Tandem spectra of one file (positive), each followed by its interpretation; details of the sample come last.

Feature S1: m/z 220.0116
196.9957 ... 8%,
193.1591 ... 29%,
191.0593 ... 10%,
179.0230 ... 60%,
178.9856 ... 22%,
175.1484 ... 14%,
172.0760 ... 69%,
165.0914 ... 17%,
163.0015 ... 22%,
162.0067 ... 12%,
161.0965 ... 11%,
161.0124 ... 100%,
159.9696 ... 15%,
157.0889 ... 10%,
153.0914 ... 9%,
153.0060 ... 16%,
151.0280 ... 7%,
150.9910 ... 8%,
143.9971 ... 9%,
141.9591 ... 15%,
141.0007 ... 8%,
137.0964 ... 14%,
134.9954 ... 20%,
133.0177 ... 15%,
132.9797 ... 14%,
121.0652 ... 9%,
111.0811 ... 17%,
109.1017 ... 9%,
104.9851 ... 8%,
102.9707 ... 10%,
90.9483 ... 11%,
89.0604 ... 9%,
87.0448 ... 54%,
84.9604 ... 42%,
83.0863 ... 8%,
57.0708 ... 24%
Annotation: Reads as calcium adduct ion (CaC3H8N4O5+). tR 5.8 min.

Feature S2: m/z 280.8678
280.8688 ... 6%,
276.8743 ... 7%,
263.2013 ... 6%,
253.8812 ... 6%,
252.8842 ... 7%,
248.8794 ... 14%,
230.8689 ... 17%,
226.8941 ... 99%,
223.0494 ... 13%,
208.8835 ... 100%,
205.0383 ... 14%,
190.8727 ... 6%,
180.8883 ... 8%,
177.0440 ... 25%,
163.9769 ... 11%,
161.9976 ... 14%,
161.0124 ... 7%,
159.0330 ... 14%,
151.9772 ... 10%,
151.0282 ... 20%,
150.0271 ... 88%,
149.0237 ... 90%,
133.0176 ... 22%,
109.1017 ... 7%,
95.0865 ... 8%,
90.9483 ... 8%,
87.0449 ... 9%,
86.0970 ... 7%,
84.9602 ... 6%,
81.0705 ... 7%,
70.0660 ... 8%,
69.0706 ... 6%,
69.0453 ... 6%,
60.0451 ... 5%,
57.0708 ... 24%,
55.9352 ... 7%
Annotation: By mass alone: 70.0660 C4H8N+, 69.0706 C5H9+, 69.0453 C3H5N2+, 60.0451 C2H6NO+, 57.0708 C4H9+. No formula scored well. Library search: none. tR 5.8 min.

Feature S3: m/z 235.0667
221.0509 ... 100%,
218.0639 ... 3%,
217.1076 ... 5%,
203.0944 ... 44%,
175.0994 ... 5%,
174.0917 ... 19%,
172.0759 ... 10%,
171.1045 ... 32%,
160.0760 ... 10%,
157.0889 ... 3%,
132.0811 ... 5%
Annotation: Best ion formula, uncertain: C10H11N4OS+. tR 5.8 min.
Assigned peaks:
- 221.0509 = C9H9N4OS+
- 203.0944 = C10H11N4O+
- 175.0994 = C9H11N4+
- 132.0811 = C9H10N+

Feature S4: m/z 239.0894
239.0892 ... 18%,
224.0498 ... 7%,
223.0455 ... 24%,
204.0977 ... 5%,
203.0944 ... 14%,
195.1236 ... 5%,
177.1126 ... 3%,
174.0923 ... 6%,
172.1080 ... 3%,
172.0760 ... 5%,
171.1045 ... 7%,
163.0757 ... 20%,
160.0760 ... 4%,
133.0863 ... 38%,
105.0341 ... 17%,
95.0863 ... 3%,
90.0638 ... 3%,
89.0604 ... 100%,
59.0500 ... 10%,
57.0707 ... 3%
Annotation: Ion C10H16NaO5+, likely [M+Na]+ of C10H16O5; structure open. Another ion of the same compound would help confirm this. tR 5.8 min.
Assigned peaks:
- 239.0892 = C10H16NaO5+ (precursor)
- 163.0757 = C10H11O2+
- 133.0863 = C6H13O3+
- 105.0341 = C7H5O+
- 89.0604 = C4H9O2+
- 59.0500 = C3H7O+

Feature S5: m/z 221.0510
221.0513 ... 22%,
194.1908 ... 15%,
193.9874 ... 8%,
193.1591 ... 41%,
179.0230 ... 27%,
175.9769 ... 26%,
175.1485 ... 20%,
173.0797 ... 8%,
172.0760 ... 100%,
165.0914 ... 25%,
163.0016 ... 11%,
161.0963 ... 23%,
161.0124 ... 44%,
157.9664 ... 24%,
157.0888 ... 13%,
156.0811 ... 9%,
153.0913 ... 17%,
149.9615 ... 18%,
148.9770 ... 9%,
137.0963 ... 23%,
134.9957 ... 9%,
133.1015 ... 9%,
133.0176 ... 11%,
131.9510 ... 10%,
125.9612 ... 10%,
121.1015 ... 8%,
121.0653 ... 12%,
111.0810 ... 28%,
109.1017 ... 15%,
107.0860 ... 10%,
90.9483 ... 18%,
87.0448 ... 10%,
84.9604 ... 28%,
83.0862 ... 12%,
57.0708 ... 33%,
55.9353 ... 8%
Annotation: By mass alone: 156.0811 C11H10N+. No formula scored well. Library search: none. tR 5.8 min.

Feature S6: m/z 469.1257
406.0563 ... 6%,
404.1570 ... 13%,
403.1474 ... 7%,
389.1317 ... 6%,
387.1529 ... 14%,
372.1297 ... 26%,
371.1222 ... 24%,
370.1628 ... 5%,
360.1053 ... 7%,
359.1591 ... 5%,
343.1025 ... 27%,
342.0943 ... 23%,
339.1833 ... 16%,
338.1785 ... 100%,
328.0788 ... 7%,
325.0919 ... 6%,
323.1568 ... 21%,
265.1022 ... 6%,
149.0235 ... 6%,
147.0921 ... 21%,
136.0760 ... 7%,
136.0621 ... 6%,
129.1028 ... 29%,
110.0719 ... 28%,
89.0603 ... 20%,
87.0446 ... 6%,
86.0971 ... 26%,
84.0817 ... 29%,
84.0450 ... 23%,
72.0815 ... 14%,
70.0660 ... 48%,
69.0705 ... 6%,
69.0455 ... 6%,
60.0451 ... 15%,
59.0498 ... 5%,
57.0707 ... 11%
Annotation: By mass alone: 147.0921 C9H11N2+, 129.1028 C6H13N2O+, 110.0719 C5H8N3+, 89.0603 C4H9O2+, 87.0446 C4H7O2+, 86.0971 C5H12N+, 84.0817 C5H10N+, 84.0450 C4H6NO+, 72.0815 C4H10N+, 70.0660 C4H8N+, 69.0705 C5H9+, 69.0455 C3H5N2+, 60.0451 C2H6NO+, 59.0498 C3H7O+, 57.0707 C4H9+. Possible markers: 110.0719 (histidine immonium), 89.0603 (polyethylene glycol unit), 86.0971 (leucine or isoleucine immonium). Formula candidates: C24H25N2O4S2+ (score 0.42, explains 85%). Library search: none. tR 5.8 min.

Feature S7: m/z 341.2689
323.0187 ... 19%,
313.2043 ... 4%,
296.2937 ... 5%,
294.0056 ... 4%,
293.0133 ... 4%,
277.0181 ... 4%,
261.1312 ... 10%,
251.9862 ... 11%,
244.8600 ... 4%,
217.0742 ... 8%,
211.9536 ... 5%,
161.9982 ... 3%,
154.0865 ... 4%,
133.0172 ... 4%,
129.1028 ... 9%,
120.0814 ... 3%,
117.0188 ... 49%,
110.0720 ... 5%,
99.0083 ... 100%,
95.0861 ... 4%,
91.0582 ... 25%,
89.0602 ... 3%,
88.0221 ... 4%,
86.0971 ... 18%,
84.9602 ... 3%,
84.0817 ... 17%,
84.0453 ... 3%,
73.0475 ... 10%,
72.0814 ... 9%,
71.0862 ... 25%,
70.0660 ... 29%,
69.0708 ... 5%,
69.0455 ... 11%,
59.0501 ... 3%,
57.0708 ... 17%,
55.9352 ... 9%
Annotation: By mass alone: 129.1028 C6H13N2O+, 110.0720 C5H8N3+, 99.0083 C4H3O3+, 86.0971 C5H12N+, 84.0817 C5H10N+, 72.0814 C4H10N+, 71.0862 C5H11+, 70.0660 C4H8N+, 69.0455 C3H5N2+, 57.0708 C4H9+. Possible markers: 86.0971 (leucine or isoleucine immonium), 84.0817 (lysine or pipecolate immonium), 70.0660 (proline immonium). No formula scored well. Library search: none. tR 5.8 min.

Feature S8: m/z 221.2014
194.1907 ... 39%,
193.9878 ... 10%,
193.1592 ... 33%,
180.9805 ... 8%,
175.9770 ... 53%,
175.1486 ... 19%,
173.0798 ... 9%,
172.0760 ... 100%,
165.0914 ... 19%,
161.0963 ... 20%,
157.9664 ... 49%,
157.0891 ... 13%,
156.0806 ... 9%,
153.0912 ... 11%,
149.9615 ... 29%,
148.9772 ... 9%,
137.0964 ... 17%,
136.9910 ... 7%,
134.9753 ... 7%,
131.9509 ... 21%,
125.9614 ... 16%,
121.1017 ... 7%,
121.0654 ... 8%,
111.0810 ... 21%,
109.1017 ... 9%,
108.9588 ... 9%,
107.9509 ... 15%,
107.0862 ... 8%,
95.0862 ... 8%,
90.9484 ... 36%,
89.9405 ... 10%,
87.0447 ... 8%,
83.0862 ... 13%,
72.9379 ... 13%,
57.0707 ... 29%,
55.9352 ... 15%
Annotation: Best ion formula, uncertain: C14H25N2+. Some main peaks are unassigned, so the spectrum may be mixed. tR 5.8 min.

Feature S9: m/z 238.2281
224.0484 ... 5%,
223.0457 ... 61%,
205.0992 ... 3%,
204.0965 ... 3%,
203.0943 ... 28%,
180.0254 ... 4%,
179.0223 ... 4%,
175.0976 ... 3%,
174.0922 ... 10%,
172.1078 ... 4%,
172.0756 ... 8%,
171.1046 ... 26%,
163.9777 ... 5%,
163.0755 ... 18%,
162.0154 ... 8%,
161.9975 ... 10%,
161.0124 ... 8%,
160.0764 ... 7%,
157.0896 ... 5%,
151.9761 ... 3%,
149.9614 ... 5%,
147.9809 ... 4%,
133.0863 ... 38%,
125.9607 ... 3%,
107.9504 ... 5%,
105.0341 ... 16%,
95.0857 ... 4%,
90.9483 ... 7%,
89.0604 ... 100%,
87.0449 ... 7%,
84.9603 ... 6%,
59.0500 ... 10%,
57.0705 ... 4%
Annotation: No formula scored well. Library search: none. tR 5.9 min.

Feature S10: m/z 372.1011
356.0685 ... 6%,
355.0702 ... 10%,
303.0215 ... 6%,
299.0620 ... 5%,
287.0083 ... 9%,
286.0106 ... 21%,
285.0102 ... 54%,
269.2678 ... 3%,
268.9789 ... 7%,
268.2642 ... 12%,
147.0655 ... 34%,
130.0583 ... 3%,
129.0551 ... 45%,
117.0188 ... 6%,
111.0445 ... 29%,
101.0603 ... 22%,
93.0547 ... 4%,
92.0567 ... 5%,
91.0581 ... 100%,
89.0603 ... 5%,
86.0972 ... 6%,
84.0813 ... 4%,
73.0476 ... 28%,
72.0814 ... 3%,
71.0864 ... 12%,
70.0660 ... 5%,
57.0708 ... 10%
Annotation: By mass alone: 129.0551 C6H9O3+, 111.0445 C6H7O2+, 101.0603 C5H9O2+, 86.0972 C5H12N+, 71.0864 C5H11+, 57.0708 C4H9+. Formula candidates: C18H18N3O4S+ (score 0.26, explains 68%). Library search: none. tR 5.9 min.

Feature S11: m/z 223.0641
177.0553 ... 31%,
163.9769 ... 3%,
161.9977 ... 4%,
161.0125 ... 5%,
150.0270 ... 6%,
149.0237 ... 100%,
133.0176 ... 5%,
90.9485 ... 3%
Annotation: Reads as calcium adduct ion (CaC10H15O3+). tR 5.9 min.

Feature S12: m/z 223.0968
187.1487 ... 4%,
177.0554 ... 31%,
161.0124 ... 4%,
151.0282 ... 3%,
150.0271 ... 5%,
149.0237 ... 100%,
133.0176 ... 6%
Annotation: Likely Diethyl phthalate, CCOC(=O)c1ccccc1C(=O)OCC (C12H14O4, [M+H]+). tR 5.9 min.
Possible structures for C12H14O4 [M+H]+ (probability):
- Diethyl phthalate, CCOC(=O)c1ccccc1C(=O)OCC (0.83)
- not listed (0.17)
Assigned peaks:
- 177.0554 = C10H9O3+
- 149.0237 = C8H5O3+

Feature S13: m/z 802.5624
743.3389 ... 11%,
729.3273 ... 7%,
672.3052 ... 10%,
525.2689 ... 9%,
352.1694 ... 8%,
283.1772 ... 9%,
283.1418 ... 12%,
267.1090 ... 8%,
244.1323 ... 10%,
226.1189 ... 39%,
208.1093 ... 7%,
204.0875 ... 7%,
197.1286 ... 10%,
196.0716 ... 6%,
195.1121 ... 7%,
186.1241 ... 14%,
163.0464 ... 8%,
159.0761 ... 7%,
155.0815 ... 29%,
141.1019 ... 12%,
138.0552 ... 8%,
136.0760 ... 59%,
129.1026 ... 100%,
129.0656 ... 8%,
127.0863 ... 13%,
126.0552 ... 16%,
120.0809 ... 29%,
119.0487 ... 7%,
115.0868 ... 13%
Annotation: By mass alone: 129.1026 C6H13N2O+, 120.0809 C8H10N+, 115.0868 C5H11N2O+. Possible markers: 120.0809 (phenylalanine immonium). No formula scored well. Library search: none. tR 5.9 min.

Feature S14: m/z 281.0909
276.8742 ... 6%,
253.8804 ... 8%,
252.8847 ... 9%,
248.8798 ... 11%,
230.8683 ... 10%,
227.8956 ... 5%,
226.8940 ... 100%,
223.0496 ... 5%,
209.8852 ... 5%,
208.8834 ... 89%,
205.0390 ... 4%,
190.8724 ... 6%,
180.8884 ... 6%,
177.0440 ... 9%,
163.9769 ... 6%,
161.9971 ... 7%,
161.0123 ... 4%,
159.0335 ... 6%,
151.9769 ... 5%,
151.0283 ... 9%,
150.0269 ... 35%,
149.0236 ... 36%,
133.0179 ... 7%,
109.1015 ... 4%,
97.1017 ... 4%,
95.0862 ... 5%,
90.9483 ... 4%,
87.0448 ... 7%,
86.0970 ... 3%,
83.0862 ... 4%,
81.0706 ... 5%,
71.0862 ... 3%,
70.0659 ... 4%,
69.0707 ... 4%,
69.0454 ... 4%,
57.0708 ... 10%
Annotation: By mass alone: 87.0448 C4H7O2+, 81.0706 C6H9+, 57.0708 C4H9+. No formula scored well. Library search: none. tR 5.9 min.

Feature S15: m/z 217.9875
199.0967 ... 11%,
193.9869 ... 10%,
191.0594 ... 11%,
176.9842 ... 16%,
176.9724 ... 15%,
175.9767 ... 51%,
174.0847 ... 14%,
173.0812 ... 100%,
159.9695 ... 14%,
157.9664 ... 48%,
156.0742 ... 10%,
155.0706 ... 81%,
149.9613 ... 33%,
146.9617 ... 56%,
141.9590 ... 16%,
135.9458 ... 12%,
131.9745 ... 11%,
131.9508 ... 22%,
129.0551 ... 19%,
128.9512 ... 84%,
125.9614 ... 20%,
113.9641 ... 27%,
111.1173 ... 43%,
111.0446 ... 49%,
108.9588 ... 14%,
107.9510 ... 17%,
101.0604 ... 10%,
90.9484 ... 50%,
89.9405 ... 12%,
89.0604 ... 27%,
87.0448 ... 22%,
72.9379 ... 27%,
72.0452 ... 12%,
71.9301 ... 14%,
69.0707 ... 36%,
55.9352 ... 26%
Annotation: Losses from the precursor: C2H2O to 175.9767, C2H4O2 to 157.9664, C6H10O4 to 71.9301, C6H10O5 to 55.9352. No formula scored well. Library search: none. tR 5.9 min.

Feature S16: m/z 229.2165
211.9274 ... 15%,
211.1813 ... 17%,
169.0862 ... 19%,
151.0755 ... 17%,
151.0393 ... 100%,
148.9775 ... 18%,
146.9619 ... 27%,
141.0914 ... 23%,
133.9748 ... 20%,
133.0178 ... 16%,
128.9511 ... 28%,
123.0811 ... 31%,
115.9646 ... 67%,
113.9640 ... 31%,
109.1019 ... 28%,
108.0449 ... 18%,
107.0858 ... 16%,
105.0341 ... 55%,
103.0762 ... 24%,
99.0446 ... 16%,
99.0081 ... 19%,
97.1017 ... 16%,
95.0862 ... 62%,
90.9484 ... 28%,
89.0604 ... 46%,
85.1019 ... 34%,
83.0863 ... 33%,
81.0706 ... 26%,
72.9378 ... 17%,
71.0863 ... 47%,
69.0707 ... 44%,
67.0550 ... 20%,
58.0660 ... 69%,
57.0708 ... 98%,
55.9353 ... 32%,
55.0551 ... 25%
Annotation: By mass alone: 103.0762 C5H11O2+, 97.1017 C7H13+, 89.0604 C4H9O2+, 85.1019 C6H13+, 83.0863 C6H11+, 71.0863 C5H11+, 69.0707 C5H9+, 57.0708 C4H9+, 55.0551 C4H7+. Possible markers: 89.0604 (polyethylene glycol unit). No formula scored well. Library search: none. tR 5.9 min.

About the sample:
Source given for the study: environmental samples
Sample: material: fracking fluid; method: amino acid targeted analysis
Project: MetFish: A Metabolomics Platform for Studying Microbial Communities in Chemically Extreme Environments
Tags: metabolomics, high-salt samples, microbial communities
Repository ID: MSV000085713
